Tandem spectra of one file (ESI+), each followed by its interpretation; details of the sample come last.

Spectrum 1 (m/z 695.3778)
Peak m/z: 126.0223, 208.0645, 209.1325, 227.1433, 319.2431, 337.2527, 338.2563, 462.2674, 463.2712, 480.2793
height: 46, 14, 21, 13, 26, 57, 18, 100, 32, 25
annotation: C2H8NO3S+, C7H14NO4S+, -, C16H19O+, -, -, -, -, -, C22H42NO10+
Best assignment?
Ion formula C32H59N2O12S+; adduct and structure open. Estimated probability 0.93. RT = 206 s

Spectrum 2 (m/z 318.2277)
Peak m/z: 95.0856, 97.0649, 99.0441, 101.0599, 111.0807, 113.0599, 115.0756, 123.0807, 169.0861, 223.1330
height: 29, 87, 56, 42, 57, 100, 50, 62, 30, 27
annotation: C7H11+, C6H9O+, C5H7O2+, C5H9O2+, C7H11O+, C6H9O2+, C6H11O2+, -, C9H13O3+ (loss of C7H19NO2), C13H19O3+ (loss of C3H13NO2)
Annotation?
Ion formula probably C16H32NO5+. Estimated probability 0.55. RT = 208 s

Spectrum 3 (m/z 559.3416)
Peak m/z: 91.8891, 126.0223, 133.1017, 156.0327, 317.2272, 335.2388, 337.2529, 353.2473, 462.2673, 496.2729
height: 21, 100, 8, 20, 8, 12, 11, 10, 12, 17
annotation: -, C2H8NO3S+, C10H13+, C3H10NO4S+, C16H33N2O2S+, -, C16H37N2O3S+, C16H37N2O4S+, C26H40NO4S+ (loss of C2H11NO3), C26H42NO6S+ (loss of C2H9NO)
Which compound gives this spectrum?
C28H51N2O7S+; most likely C28H47NO7S as [M+NH4]+. No structure assigned. Estimated probability 0.73. RT = 208 s.
Possible structures for C28H47NO7S [M+NH4]+ (probability): CC(=O)OC1CCC2(C)C(C1)CC(O)C1C2CCC2(C)C(C(C)CCC(=O)NCCS(=O)(=O)O)CCC12: 43% | something else: 57%

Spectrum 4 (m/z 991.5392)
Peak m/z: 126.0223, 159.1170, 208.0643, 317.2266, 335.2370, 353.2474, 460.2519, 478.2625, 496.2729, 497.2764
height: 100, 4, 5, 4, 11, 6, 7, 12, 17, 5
annotation: C2H8NO3S+, -, C7H14NO4S+, -, -, -, C26H38NO4S+, -, -, -
What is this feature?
Ion formula probably C52H83N2O12S2+. Estimated probability 0.71. RT = 209 s

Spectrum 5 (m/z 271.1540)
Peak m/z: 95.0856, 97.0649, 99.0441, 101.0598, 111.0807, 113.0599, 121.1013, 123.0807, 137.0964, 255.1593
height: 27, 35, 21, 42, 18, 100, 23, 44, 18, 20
annotation: C7H11+ (loss of C7H12O5), C6H9O+ (loss of C8H14O4), C5H7O2+ (loss of C9H16O3), C5H9O2+ (loss of C9H14O3), C7H11O+ (loss of C7H12O4), C6H9O2+ (loss of C8H14O3), C9H13+ (loss of C5H10O5), -, C9H13O+ (loss of C5H10O4), -
What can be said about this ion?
Ion formula probably C14H23O5+. Estimated probability 0.76. RT = 210 s

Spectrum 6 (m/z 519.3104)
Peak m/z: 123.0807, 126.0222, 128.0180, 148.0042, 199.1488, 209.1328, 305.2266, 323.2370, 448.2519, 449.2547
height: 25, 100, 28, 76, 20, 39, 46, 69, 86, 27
annotation: -, C2H8NO3S+, -, -, C15H19+, -, -, -, C25H38NO4S+ (loss of H9NO3), -
What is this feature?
[M+NH4]+ of C25H43NO7S; probably CC(CC(=O)NCCS(=O)(=O)O)C1CCC2C3C(O)CC4CC(O)CCC4(C)C3CC(O)C12C or a near isomer. Likely class: Steroids and steroid derivatives. Estimated probability 0.79. RT = 211 s.
Possible structures for C25H43NO7S [M+NH4]+ (probability): CC(CC(=O)NCCS(=O)(=O)O)C1CCC2C3C(O)CC4CC(O)CCC4(C)C3CC(O)C12C: 15% | CC12CCC(O)CC1CC(O)C1C2CC(O)C2(C)C(CCCC(=O)NCCS(=O)(=O)O)CCC12: 6% | CC(CCC(=O)NCCS(=O)(=O)O)C1CCC2C1C(O)CC1C2C(O)CC2CC(O)CCC21C (in silico): 6% | something else: 73%

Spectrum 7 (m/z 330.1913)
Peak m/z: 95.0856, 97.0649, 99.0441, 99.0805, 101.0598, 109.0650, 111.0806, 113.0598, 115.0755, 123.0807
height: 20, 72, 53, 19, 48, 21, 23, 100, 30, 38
annotation: C7H11+, C6H9O+, C5H7O2+, C6H11O+, C5H9O2+, C7H9O+, C7H11O+, C6H9O2+, C6H11O2+, -
Best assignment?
Ion formula probably C16H28NO6+. Estimated probability 0.59. RT = 211 s

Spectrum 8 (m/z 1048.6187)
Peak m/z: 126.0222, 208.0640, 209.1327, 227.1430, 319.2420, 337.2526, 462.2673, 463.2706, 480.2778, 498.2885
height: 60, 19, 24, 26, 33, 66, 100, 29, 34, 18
annotation: C2H8NO3S+, C7H14NO4S+, -, C16H19O+, -, -, -, -, -, -
Best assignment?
Tentatively taurohyocholic acid, CC(CCC(=O)NCCS(=O)(=O)O)C1CCC2C3C(O)C(O)C4CC(O)CCC4(C)C3CCC12C or a related isomer (C26H45NO7S, [2M+NH4]+). This ion alone may not settle the call. Estimated probability 0.65. RT = 213 s

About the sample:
Sample origin: Mus musculus
MS platform: Q Exactive
Study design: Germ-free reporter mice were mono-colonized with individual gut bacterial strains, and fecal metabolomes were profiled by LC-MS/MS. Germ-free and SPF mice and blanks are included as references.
Treatment: mono-colonized with Prevotella buccae
Material: feces
Title: Mono-Colonized GF Reporter Mice
Keywords: Germ-free, Mouse
